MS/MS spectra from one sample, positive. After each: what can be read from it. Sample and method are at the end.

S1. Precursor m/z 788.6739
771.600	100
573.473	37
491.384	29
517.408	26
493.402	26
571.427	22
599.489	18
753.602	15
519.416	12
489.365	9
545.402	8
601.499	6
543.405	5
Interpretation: Composition C49H90NO6+; not identified further. A better scan would help confirm this. Much of the strong signal is not assigned to this ion. Elutes at 25.4 min.

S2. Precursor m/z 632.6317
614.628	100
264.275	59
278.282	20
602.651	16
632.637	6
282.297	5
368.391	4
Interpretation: Composition C42H82NO2+; not identified further. A better scan would help confirm this. Elutes at 25.0 min.

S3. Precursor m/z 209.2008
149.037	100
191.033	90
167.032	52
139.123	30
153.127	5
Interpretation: Composition C13H25N2+; not identified further. A better scan would help confirm this. Much of the strong signal is not assigned to this ion. Elutes at 25.5 min.

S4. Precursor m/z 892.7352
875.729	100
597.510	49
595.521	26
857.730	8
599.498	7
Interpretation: Best ion formula, uncertain: C57H98NO6+. Elutes at 25.8 min.

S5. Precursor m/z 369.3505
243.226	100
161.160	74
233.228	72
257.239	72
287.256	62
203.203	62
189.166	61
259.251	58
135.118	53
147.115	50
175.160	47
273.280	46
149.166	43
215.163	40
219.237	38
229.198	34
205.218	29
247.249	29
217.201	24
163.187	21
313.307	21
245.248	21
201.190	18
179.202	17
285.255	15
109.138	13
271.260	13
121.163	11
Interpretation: Best ion formula, uncertain: C27H45+. A better scan would help confirm this. Much of the strong signal is not assigned to this ion. Elutes at 25.4 min.

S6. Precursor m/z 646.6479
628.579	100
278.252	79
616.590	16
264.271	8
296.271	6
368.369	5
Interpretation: Composition C43H84NO2+; not identified further. A better scan would help confirm this. Much of the strong signal is not assigned to this ion. Elutes at 25.4 min.

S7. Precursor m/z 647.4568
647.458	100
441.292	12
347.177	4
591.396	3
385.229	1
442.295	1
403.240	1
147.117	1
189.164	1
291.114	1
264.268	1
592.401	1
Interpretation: [M+H]+ of C42H63O3P; best candidate, uncertain: Irgafos 168, CC(C)(C)c1ccc(OP(Oc2ccc(C(C)(C)C)cc2C(C)(C)C)Oc2ccc(C(C)(C)C)cc2C(C)(C)C)c(C(C)(C)C)c1. Class: Benzene and substituted derivatives. Confidence 0.61. Elutes at 25.1 min.
Peaks: m/z 647.458 C42H64O3P+ precursor | m/z 591.396 C38H56O3P+ (loss of C4H8) | m/z 403.240 C24H36O3P+ | m/z 347.177 C20H28O3P+ | m/z 291.114 C16H20O3P+ | m/z 189.164 C14H21+ | m/z 147.117 C11H15+
Structure candidates for C42H63O3P [M+H]+, most likely first: Irgafos 168, CC(C)(C)c1ccc(OP(Oc2ccc(C(C)(C)C)cc2C(C)(C)C)Oc2ccc(C(C)(C)C)cc2C(C)(C)C)c(C(C)(C)C)c1, p=61% | tris(3,5-ditert-butylphenyl) phosphite, CC(C)(C)c1cc(OP(Oc2cc(C(C)(C)C)cc(C(C)(C)C)c2)Oc2cc(C(C)(C)C)cc(C(C)(C)C)c2)cc(C(C)(C)C)c1, p=7% | something else, p=32%

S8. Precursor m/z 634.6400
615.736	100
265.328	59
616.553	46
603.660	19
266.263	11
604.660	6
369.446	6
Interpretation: Likely inorganic or metal-containing ion. Confidence 0.80. Elutes at 25.1 min.

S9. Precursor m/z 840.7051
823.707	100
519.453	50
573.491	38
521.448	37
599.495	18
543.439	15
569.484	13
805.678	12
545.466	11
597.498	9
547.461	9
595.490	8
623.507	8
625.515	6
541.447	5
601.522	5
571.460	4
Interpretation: Best ion formula, uncertain: C53H94NO6+. Elutes at 25.9 min.

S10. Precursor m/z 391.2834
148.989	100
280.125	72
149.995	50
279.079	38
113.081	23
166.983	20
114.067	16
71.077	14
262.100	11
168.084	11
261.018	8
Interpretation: Best ion formula, uncertain: C24H39O4+. A better scan would help confirm this. Much of the strong signal is not assigned to this ion. Elutes at 25.5 min.

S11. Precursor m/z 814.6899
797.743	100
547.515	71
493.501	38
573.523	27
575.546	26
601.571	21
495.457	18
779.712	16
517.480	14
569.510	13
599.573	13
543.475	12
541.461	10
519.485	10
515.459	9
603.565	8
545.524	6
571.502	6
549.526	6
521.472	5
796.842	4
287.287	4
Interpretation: Best ion formula, uncertain: C51H92NO6+. Elutes at 25.8 min.

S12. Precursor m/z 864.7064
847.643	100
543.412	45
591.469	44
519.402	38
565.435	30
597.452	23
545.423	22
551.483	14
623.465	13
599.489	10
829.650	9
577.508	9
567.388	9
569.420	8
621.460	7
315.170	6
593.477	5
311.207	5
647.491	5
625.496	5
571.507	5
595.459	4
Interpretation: Best ion formula, uncertain: C55H94NO6+. Elutes at 25.7 min.

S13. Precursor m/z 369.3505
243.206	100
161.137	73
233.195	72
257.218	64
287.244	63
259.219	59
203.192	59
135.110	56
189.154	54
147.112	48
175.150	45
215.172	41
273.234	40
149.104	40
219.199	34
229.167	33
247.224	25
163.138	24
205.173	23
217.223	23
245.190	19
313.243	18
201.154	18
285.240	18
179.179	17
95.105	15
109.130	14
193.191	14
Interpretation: Best ion formula, uncertain: C27H45+. A better scan would help confirm this. Much of the strong signal is not assigned to this ion. Elutes at 25.6 min.

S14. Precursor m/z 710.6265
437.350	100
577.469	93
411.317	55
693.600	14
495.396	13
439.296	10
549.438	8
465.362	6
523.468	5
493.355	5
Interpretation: Composition C43H84NO6+; not identified further. A better scan would help confirm this. Much of the strong signal is not assigned to this ion. Elutes at 25.2 min.

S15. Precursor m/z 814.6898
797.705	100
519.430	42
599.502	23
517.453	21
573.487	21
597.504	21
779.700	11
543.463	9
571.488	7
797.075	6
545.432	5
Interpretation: Composition C51H92NO6+; not identified further. Elutes at 25.6 min.

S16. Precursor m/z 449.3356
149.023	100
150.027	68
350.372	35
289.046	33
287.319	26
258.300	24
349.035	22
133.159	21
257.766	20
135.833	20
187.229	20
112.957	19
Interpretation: Best ion formula, uncertain: C26H45N2O4+. Elutes at 25.3 min.

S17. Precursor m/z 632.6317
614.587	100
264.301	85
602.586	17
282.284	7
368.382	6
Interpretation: Composition C42H82NO2+; not identified further. A better scan would help confirm this. Much of the strong signal is not assigned to this ion. Elutes at 25.2 min.

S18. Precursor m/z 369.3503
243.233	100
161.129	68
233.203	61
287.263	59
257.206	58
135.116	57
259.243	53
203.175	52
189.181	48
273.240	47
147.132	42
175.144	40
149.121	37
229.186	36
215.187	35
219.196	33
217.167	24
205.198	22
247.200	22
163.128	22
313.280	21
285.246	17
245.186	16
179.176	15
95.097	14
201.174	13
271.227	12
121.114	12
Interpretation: Best ion formula, uncertain: C27H45+. A better scan would help confirm this. Much of the strong signal is not assigned to this ion. Elutes at 25.2 min.

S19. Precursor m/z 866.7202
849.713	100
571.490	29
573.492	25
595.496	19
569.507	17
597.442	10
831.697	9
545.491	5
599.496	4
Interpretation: Best ion formula, uncertain: C55H96NO6+. Elutes at 25.8 min.

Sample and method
Organism or sample type: Homo sapiens
Method: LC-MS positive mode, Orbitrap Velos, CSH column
Material: plasma
Extract: modified Folch chloroform/methanol
Title: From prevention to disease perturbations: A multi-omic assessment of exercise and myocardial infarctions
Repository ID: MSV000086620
